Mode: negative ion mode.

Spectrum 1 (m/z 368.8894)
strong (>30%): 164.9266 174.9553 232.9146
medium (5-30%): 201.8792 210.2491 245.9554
Likely inorganic or metal-containing ion. Estimated probability 0.80. Eluted at 6.0 min. Collision energy 25.

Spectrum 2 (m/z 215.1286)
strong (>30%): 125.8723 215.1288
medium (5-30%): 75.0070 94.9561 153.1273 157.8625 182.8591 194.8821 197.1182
The ion is C11H19O4-. This scan alone may not settle the call. Eluted at 6.0 min. Collision energy 25.

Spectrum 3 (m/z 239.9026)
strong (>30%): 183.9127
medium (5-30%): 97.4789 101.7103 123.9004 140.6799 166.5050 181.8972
Likely inorganic or metal-containing ion. Estimated probability 0.80. Eluted at 6.0 min. Collision energy 25.

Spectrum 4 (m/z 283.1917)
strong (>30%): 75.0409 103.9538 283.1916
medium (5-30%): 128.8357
Best ion formula, uncertain: C16H27O4-. The spectrum may be mixed. Eluted at 6.0 min. Collision energy 25.

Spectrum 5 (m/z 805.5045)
strong (>30%): 267.2325 [C17H31O2-] 327.2324 [C22H31O2-]
medium (5-30%): 172.9198 484.8256 558.0516 703.5859 805.4959 [precursor]
Best ion formula, uncertain: C45H74O10P-. Eluted at 6.0 min. Collision energy 25.

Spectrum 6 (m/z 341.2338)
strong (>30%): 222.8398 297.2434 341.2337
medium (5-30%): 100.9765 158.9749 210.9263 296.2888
Best ion formula, uncertain: C19H33O5-. This scan alone may not settle the call. Some main peaks are unassigned, so the spectrum may be mixed. The spectrum may be mixed. Eluted at 6.0 min. Collision energy 25.

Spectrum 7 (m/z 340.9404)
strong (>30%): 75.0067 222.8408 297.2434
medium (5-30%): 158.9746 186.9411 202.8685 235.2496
Likely inorganic or metal-containing ion. This scan alone may not settle the call. Estimated probability 0.78. The spectrum may be mixed. Eluted at 6.0 min. Collision energy 25.

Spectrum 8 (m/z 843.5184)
strong (>30%): 305.2493 [C20H33O2-] 327.2326 [C22H31O2-]
medium (5-30%): 392.3622 400.2190 [C31H28-•] 478.0242 496.7227 542.1407 768.0404 843.5230 [precursor]
Best ion formula, uncertain: C48H76O10P-. Eluted at 6.1 min. Collision energy 25.

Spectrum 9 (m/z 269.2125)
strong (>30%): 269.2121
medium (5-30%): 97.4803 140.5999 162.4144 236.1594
Best ion formula, uncertain: C16H29O3-. This scan alone may not settle the call. Eluted at 6.1 min. Collision energy 25.

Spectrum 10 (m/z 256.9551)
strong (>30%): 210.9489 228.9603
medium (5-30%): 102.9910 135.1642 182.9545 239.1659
Likely inorganic or metal-containing ion. Estimated probability 0.80. The spectrum may be mixed. Eluted at 6.1 min. Collision energy 25.

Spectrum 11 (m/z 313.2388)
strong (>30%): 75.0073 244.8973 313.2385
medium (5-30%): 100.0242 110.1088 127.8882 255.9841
Best ion formula, uncertain: C18H33O4-. This scan alone may not settle the call. Eluted at 6.1 min. Collision energy 25.

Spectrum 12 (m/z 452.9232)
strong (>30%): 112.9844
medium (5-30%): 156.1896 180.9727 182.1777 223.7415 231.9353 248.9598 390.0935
Likely inorganic or metal-containing ion. Estimated probability 0.80. Eluted at 6.1 min. Collision energy 25.

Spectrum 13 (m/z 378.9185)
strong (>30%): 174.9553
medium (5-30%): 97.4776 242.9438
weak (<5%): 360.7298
Likely inorganic or metal-containing ion. This scan alone may not settle the call. Estimated probability 0.78. Eluted at 6.1 min. Collision energy 25.

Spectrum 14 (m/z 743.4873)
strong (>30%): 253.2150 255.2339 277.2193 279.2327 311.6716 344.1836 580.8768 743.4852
The ion is C40H72O10P-. Eluted at 6.1 min. Collision energy 25.

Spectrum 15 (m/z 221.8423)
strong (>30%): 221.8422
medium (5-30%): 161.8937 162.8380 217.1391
Likely inorganic or metal-containing ion. This scan alone may not settle the call. Estimated probability 0.78. Eluted at 6.1 min. Collision energy 25.

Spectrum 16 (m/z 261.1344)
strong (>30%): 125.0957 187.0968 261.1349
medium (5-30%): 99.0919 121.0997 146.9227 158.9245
Best ion formula, uncertain: C12H21O6-. Eluted at 6.1 min. Collision energy 25.

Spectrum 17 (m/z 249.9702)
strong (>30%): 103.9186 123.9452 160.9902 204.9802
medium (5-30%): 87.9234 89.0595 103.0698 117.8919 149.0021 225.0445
Likely inorganic or metal-containing ion. Estimated probability 0.80. The spectrum may be mixed. Eluted at 6.1 min. Collision energy 25.

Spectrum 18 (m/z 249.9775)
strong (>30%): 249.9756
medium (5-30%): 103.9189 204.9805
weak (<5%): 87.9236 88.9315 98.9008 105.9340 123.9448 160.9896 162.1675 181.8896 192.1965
Likely inorganic or metal-containing ion. Estimated probability 0.80. Eluted at 6.2 min. Collision energy 25.

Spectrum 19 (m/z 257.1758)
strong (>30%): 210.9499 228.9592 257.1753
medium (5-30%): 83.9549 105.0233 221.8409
Best ion formula, uncertain: C14H25O4-. Some main peaks are unassigned, so the spectrum may be mixed. The spectrum may be mixed. Eluted at 6.2 min. Collision energy 25.

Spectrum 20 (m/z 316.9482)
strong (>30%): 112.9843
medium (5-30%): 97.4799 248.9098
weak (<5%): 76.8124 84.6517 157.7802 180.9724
Likely inorganic or metal-containing ion. Estimated probability 0.80. Eluted at 6.2 min. Collision energy 25.

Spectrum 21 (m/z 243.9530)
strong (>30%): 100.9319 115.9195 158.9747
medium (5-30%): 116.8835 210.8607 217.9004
Likely inorganic or metal-containing ion. Estimated probability 0.80. Eluted at 6.2 min. Collision energy 25.

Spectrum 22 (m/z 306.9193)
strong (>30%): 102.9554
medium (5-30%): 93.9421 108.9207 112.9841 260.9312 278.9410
Likely inorganic or metal-containing ion. Estimated probability 0.80. Eluted at 6.2 min. Collision energy 25.

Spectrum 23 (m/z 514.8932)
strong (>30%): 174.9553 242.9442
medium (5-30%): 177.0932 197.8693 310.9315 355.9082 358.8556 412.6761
Likely inorganic or metal-containing ion. Estimated probability 0.80. Eluted at 6.2 min. Collision energy 25.

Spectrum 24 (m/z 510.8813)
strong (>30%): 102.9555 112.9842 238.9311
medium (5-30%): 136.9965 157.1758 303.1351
Likely inorganic or metal-containing ion. Estimated probability 0.80. Eluted at 6.2 min. Collision energy 25.

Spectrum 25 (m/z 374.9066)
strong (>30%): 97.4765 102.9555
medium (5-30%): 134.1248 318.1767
Reads as salt cluster ion (C5H5O10ClNa5-). This scan alone may not settle the call. Estimated probability 0.95. Eluted at 6.2 min. Collision energy 25.

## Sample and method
Organism: Homo sapiens
Mass spectrometer: Thermo Q Exactive Orbitrap
Strain: RCC4
Extract: methanol-chloroform lipid extraction
Medium: DMEM with 10% fetal bovine serum
Genotype: STBD1 knockdown (shSTBD1)
Material: renal cancer cells
Method: negative ion mode
Project: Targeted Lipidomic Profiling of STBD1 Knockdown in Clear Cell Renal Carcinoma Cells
